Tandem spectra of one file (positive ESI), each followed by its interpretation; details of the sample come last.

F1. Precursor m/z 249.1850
[193.122,1.00] C12H17O2+ (C4H8 lost)
[137.063,0.28]
[249.184,0.22] C16H25O2+ (precursor)
[148.084,0.06]
[138.067,0.06]
[163.037,0.05]
[194.120,0.05]
[175.118,0.05]
[105.077,0.05]
[124.090,0.05]
Likely formula C16H24O2 ([M+H]+, ion C16H25O2+). A better scan would help confirm this. tR 6.1 min.
Ranked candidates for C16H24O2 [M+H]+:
- 3',5'-Bis(tert-butyl)-4'-hydroxyacetophenone, CC(=O)c1cc(C(C)(C)C)c(O)c(C(C)(C)C)c1, p=0.11
- none of these, p=0.89

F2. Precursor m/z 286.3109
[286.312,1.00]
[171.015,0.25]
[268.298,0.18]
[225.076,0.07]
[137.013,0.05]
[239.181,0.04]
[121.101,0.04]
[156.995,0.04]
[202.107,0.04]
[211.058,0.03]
Best ion formula, uncertain: C18H40NO+. tR 6.1 min.

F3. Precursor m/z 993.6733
[368.256,1.00]
[453.303,0.83]
[666.426,0.43]
[567.349,0.41]
[667.421,0.26]
[340.260,0.22] C18H34N3O3+
[765.497,0.21]
[454.304,0.21]
[510.324,0.20]
[568.359,0.17]
Likely formula C49H88N10O11 ([M+H]+, ion C49H89N10O11+). tR 5.1 min.

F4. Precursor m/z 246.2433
[246.242,1.00] C14H32NO2+ (precursor)
[228.233,0.24] C14H30NO+ (H2O lost)
[106.086,0.19] C4H12NO2+
[102.093,0.08] C5H12NO+
[184.207,0.07] C12H26N+ (C2H6O2 lost)
[202.219,0.07]
[229.240,0.05]
[124.087,0.05]
[186.997,0.05]
[168.987,0.04]
Best ion formula, uncertain: C14H32NO2+. tR 4.0 min.
Ranked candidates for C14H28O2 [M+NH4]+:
- Myristic acid, CCCCCCCCCCCCCC(=O)O, p=0.30
- none of these, p=0.70

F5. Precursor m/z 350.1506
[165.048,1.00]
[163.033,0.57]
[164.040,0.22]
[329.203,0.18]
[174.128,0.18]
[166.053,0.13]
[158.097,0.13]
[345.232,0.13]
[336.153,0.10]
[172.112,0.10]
By mass alone: 174.128 C12H16N+, 172.112 C12H14N+, 158.097 C11H12N+. tR 5.1 min.

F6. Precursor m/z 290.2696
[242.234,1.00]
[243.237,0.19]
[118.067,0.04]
Best ion formula, uncertain: C16H36NO3+. A better scan would help confirm this. Some main peaks are unassigned, so the spectrum may be mixed. tR 5.0 min.

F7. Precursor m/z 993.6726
[453.306,1.00]
[368.253,0.59]
[666.418,0.44]
[454.315,0.34]
[567.346,0.29]
[269.186,0.28]
[510.329,0.21]
[340.258,0.20]
[667.437,0.17]
[765.477,0.16] C38H65N6O10+
Likely formula C49H88N10O11 ([M+H]+, ion C49H89N10O11+). tR 5.3 min.

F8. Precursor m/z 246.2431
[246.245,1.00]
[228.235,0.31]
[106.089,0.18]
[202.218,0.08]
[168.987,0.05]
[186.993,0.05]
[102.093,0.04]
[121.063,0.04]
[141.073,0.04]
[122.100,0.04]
Ion formula C14H32NO2+; adduct and structure open. tR 4.0 min.

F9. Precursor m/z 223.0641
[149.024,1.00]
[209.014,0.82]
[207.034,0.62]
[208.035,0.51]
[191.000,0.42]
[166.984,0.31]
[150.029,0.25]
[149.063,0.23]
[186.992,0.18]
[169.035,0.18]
Unknown. tR 4.2 min.

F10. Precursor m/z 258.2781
[258.280,1.00] C16H36NO+ (precursor)
[240.269,0.29] C16H34N+ (H2O lost)
[109.103,0.03]
[225.048,0.02]
[96.088,0.02]
[167.050,0.02]
[204.998,0.02]
[164.085,0.02]
[123.031,0.02]
[147.073,0.02]
Best ion formula, uncertain: C16H36NO+. tR 5.5 min.
Ranked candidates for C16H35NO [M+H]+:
- 16-aminohexadecan-1-ol, NCCCCCCCCCCCCCCCCO, p=0.17
- 1-aminohexadecan-2-ol, CCCCCCCCCCCCCCC(O)CN, p=0.04
- none of these, p=0.79

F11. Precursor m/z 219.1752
[219.174,1.00] C15H23O+ (precursor)
[203.144,0.57] C14H19O+ (CH4 lost)
[189.128,0.31] C13H17O+ (C2H6 lost)
[161.097,0.22] C11H13O+ (C4H10 lost)
[133.104,0.19]
[119.088,0.17]
[163.113,0.17] C11H15O+ (C4H8 lost)
[161.135,0.15]
[135.080,0.15] C9H11O+ (C6H12 lost)
[105.073,0.12]
Likely formula C15H22O ([M+H]+, ion C15H23O+). tR 6.2 min.

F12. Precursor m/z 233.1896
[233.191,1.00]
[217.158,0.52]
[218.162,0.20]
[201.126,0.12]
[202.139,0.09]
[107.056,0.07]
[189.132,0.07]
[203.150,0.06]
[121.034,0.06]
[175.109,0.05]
Best ion formula, uncertain: C16H25O+. tR 5.6 min.

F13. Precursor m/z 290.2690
[242.249,1.00] C15H32NO+ (CH4O2 lost)
[116.072,0.50] C5H10NO2+
[290.270,0.22] C16H36NO3+ (precursor)
[288.253,0.14]
[210.218,0.12]
[165.052,0.09]
[243.253,0.09]
[145.054,0.08]
[118.087,0.07] C5H12NO2+
[102.049,0.07]
Likely formula C16H35NO3 ([M+H]+, ion C16H36NO3+). tR 5.0 min.

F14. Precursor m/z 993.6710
[453.304,1.00]
[368.252,0.66]
[567.345,0.45]
[666.418,0.41]
[454.305,0.34]
[765.478,0.28] C38H65N6O10+
[269.187,0.23] C14H25N2O3+
[568.346,0.18]
[667.413,0.17]
[369.255,0.16]
Likely formula C49H88N10O11 ([M+H]+, ion C49H89N10O11+). tR 5.4 min.

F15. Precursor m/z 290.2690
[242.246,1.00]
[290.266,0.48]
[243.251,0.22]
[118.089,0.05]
Best ion formula, uncertain: C16H36NO3+. A better scan would help confirm this. tR 4.9 min.

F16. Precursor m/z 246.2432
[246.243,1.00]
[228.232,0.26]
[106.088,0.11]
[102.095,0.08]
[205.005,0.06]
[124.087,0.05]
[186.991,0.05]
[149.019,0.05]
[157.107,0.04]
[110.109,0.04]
Best ion formula, uncertain: C14H32NO2+. tR 3.7 min.

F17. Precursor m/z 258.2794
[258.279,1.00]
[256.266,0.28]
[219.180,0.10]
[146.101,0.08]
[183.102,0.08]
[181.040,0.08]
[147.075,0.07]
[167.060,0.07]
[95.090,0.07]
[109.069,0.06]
Best ion formula, uncertain: C16H36NO+. tR 5.2 min.

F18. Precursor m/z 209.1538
[209.155,1.00] C13H21O2+ (precursor)
[194.132,0.40] C12H18O2+•
[179.107,0.29] C11H15O2+ (C2H6 lost)
[193.122,0.17] C12H17O2+ (CH4 lost)
[178.107,0.06]
[193.098,0.04]
[137.065,0.03]
[164.041,0.03]
[127.083,0.03]
[138.066,0.03]
Likely formula C13H20O2 ([M+H]+, ion C13H21O2+). A better scan would help confirm this. tR 5.5 min.

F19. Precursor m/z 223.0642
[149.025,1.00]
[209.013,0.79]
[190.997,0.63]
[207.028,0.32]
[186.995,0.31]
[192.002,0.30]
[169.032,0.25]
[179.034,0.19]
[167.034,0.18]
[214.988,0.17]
Unknown. tR 4.1 min.

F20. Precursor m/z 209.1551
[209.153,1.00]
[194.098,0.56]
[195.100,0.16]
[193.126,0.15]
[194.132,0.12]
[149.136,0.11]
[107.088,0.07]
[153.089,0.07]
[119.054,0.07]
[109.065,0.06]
Precursor loses C2H4O2 to 149.136. tR 5.9 min.

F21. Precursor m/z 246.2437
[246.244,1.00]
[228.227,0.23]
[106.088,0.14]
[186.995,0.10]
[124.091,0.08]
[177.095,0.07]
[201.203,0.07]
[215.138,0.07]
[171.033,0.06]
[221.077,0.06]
Best ion formula, uncertain: C14H32NO2+. A better scan would help confirm this. tR 3.7 min.

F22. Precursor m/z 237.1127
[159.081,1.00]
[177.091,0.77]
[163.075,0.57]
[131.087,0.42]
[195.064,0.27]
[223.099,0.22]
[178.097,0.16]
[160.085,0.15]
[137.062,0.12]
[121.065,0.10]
Formula candidates: C13H17O4+ (48% of fragment height). The first would be C13H16O4 as [M+H]+. Assuming C13H17O4+: peaks explained: 177.091 C11H13O2+, 163.075 C10H11O2+, 159.081 C11H11O+, 121.065 C8H9O+. tR 4.9 min.

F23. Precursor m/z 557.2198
[281.099,1.00] C21H13O+
[557.222,0.97] C24H38NaO13+ (precursor)
[195.063,0.58] C8H12NaO4+
[299.110,0.57] C12H20NaO7+
[367.133,0.56]
[453.179,0.36] C22H29O10+
[385.148,0.35]
[213.077,0.30] C10H13O5+
[471.188,0.24]
[368.141,0.13]
Likely CC(O)CC(=O)OC(C)CC(=O)OC(C)CC(=O)OC(C)CC(=O)OC(C)CC(=O)OC(C)CC(=O)O (C24H38O13, [M+Na]+). Class: Carboxylic acids and derivatives. tR 4.6 min.
Ranked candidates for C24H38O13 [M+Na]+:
- CC(O)CC(=O)OC(C)CC(=O)OC(C)CC(=O)OC(C)CC(=O)OC(C)CC(=O)OC(C)CC(=O)O, p=0.77
- none of these, p=0.23

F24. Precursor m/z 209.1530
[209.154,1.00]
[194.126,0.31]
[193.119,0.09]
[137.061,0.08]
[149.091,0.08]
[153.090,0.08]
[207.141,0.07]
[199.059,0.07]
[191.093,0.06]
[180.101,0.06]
Best ion formula, uncertain: C13H21O2+. tR 5.3 min.

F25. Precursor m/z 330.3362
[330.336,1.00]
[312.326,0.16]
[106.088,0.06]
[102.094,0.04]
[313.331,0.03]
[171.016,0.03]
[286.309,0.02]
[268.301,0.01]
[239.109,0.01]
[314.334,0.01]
Ion formula C20H44NO2+; adduct and structure open. tR 6.1 min.

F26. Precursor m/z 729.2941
[729.291,1.00] C32H50NaO17+ (precursor)
[367.135,0.87] C25H19O3+
[453.171,0.49]
[281.100,0.36] C12H18NaO6+
[539.217,0.30]
[195.063,0.29] C8H12NaO4+
[557.221,0.29]
[471.189,0.22] C22H31O11+
[385.151,0.21] C18H25O9+
[299.104,0.19]
Likely formula C32H50O17 ([M+Na]+, ion C32H50NaO17+). Class: Carboxylic acids and derivatives. A better scan would help confirm this. tR 5.2 min.
Ranked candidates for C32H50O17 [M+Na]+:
- CC(O)CC(=O)OC(C)CC(=O)OC(C)CC(=O)OC(C)CC(=O)OC(C)CC(=O)OC(C)CC(=O)OC(C)CC(=O)OC(C)CC(=O)O (in silico), p=0.21
- none of these, p=0.79

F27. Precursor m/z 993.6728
[453.309,1.00]
[368.257,0.78]
[666.428,0.45]
[567.358,0.43]
[765.491,0.31]
[269.188,0.26] C14H25N2O3+
[454.313,0.22]
[340.254,0.17]
[667.428,0.17]
[568.362,0.16]
Likely formula C49H88N10O11 ([M+H]+, ion C49H89N10O11+). tR 5.5 min.

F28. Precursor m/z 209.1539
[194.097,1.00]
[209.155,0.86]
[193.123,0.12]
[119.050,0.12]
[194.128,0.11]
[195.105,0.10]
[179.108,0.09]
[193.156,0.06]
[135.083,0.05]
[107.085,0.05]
Best ion formula, uncertain: C13H21O2+. Some main peaks are unassigned, so the spectrum may be mixed. tR 5.9 min.

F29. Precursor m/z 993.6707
[453.308,1.00]
[368.253,0.63]
[666.418,0.48]
[567.348,0.40]
[269.186,0.32] C14H25N2O3+
[454.304,0.25]
[369.253,0.19]
[765.485,0.17]
[568.354,0.15]
[766.490,0.15] C40H68N3O11+
Likely formula C49H88N10O11 ([M+H]+, ion C49H89N10O11+). tR 5.5 min.

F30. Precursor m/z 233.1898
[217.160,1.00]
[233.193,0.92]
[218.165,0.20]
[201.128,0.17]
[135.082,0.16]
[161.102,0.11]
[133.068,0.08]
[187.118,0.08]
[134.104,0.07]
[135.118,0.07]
Formula candidates: C16H25O+ (28% of fragment height). By mass alone: 135.118 C10H15+. tR 5.6 min.

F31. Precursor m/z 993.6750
[453.301,1.00]
[368.251,0.83]
[567.349,0.38]
[666.409,0.37]
[765.477,0.31] C38H65N6O10+
[510.318,0.28]
[269.182,0.27] C9H25N4O5+
[340.262,0.27] C18H34N3O3+
[667.413,0.27]
[369.256,0.23]
Likely formula C49H88N10O11 ([M+H]+, ion C49H89N10O11+). tR 5.3 min.

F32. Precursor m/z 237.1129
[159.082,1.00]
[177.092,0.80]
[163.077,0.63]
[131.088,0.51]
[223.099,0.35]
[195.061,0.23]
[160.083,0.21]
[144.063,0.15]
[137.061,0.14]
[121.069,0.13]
Precursor loses C2H4O2 to 177.092. By mass alone: 137.061 C8H9O2+. tR 4.9 min.

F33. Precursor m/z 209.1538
[209.155,1.00] C13H21O2+ (precursor)
[194.130,0.40] C12H18O2+•
[179.107,0.29] C11H15O2+ (C2H6 lost)
[193.127,0.12]
[149.096,0.06] C10H13O+ (C3H8O lost)
[195.129,0.04]
[137.062,0.04]
[178.101,0.04]
[180.114,0.04]
[166.103,0.03]
Likely formula C13H20O2 ([M+H]+, ion C13H21O2+). A better scan would help confirm this. tR 5.5 min.

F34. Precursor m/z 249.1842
[193.123,1.00] C12H17O2+ (C4H8 lost)
[249.188,0.42] C16H25O2+ (precursor)
[137.061,0.21] C8H9O2+
[194.135,0.17]
[177.081,0.05]
[189.073,0.04]
[221.169,0.04]
Likely formula C16H24O2 ([M+H]+, ion C16H25O2+). tR 6.0 min.
Ranked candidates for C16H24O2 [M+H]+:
- 3',5'-Bis(tert-butyl)-4'-hydroxyacetophenone, CC(=O)c1cc(C(C)(C)C)c(O)c(C(C)(C)C)c1, p=0.15
- none of these, p=0.85

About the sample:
Instrument: maXis
Study design: Fungus garden of the leafcutter-like ant Trachymyrmex septentrionalis was deconstructed into fungus garden samples, corn flour substrate, ant trash and ants. Extracts were profiled by LC-MS/MS to map the chemistry of each component.
Method: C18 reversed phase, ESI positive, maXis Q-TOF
Run type: blank
Data set: 3D Trachymyrmex septentrionalis fungus garden deconstruction
Keywords: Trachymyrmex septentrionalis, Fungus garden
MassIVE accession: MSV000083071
